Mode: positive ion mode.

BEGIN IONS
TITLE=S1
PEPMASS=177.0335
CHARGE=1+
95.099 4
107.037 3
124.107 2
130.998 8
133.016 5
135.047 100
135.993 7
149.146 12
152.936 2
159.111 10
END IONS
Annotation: Reads as inorganic or metal-containing ion. This scan alone may not settle the call. tR 2.0 min. Energy setting: 35.

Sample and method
Listed for the study as a whole: Jatropha curcas, blank sample
MS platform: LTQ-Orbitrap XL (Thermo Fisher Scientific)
Run details: dev stage: stage 1 (female flower-buds); organism: Jatropha curcas; isolate: KDRI2022_SE15_JC0001
Dataset: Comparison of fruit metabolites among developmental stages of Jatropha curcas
